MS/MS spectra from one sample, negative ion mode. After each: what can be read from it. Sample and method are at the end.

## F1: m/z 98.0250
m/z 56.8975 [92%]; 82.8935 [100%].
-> Ion formula probably C4H4NO2-. Another ion of the same compound would help confirm this. Some main peaks are unassigned, so the spectrum may be mixed. It comes off at 25.7 min. CE 37.

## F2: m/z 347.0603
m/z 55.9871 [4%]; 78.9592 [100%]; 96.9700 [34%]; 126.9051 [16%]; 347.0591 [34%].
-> Likely inorganic or metal-containing ion. This scan alone may not settle the call. Estimated probability 0.78. It comes off at 25.7 min. CE 37.

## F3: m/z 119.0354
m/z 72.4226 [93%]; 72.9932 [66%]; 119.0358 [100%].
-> Neutral losses: C2H6O to 72.9932. The ion is C4H7O4-. This scan alone may not settle the call. It comes off at 25.7 min. CE 37.

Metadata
Source: Mus musculus
Mass spectrometer: Thermo Q Exactive Plus Orbitrap
Preparation in this study: Hepatocytes extracted on dry ice with 80:20 methanol:water, dried, reconstituted in acetonitrile:methanol:water; mixed mode HILICpak VT50 2D column, Q Exactive Plus, negative ESI, full MS 65-975 m/z.
Genotype: wild type
Time: 60 min after glutamine
Treatment: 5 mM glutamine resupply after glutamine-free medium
Material: primary hepatocytes
Run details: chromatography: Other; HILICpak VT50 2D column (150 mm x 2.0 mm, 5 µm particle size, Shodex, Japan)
Data set: GLS2KO vs WT mouse hepatocytes
Repository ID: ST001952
